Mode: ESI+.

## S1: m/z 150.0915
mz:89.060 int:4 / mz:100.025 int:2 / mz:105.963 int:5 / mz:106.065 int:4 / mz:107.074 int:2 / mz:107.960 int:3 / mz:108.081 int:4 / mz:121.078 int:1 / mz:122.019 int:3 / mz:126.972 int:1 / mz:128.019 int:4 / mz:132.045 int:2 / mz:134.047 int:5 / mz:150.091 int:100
C9H12NO+; most likely C9H11NO as [M+H]+. No structure assigned. Elutes at 27 s.

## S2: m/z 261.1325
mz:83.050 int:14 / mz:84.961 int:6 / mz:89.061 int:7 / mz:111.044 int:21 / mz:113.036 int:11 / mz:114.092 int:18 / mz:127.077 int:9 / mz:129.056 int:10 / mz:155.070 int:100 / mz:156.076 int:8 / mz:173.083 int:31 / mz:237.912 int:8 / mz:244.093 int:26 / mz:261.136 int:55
Best ion formula, uncertain: C13H17N4O2+. May be an in-source fragment. Elutes at 29 s.

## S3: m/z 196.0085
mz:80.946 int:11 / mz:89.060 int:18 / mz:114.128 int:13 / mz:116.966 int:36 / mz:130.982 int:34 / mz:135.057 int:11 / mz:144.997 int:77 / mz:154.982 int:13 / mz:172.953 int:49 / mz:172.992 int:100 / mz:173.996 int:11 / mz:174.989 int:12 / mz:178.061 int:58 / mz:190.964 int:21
Likely inorganic or metal-containing ion. This scan alone may not settle the call. Elutes at 30 s.

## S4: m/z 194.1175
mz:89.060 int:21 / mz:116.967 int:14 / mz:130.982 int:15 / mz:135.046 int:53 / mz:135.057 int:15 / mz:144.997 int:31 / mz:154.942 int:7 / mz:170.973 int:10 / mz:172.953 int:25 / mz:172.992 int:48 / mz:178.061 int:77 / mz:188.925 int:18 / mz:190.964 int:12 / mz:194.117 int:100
Best ion formula, uncertain: C11H16NO2+. Some main peaks are unassigned, so the spectrum may be mixed. Elutes at 31 s.

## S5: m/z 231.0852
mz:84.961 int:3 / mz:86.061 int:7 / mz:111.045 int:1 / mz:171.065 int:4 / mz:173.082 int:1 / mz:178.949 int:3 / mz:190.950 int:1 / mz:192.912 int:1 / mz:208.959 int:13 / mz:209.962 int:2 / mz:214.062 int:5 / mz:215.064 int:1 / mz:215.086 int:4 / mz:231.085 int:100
Best ion formula, uncertain: C9H12N4NaO2+. This ion alone may not settle the call. Elutes at 32 s.

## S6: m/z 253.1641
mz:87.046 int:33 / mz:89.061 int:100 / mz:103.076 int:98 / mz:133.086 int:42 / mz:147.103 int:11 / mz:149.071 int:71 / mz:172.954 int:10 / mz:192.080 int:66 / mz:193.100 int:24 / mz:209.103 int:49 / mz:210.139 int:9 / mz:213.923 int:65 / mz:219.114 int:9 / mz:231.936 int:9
[M+H]+ of C11H24O6; a weak lead is 2,5,8,11,14-Pentaoxahexadecan-16-ol, COCCOCCOCCOCCOCCO or something close to it. Elutes at 33 s.

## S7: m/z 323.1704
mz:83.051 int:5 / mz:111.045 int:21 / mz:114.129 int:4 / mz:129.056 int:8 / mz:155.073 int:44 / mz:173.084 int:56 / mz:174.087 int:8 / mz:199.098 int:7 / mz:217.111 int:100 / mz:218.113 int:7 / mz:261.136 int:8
Composition C14H27O8+; not identified further. Some main peaks are unassigned, so the spectrum may be mixed. Elutes at 34 s.

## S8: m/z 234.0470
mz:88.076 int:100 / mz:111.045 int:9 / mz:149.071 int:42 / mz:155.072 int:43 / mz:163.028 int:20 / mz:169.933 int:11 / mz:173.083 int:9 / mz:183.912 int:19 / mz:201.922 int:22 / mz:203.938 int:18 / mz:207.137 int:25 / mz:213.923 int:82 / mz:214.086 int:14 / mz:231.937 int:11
Unknown. Elutes at 34 s.

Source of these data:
Sample origin: Homo sapiens
Acquired on: Q Exactive
Study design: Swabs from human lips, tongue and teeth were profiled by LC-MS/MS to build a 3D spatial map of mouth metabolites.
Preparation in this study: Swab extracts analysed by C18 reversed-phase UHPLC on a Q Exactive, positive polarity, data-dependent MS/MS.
Method: C18 RP-UHPLC, Q Exactive, positive mode
Material: mouth swab
Data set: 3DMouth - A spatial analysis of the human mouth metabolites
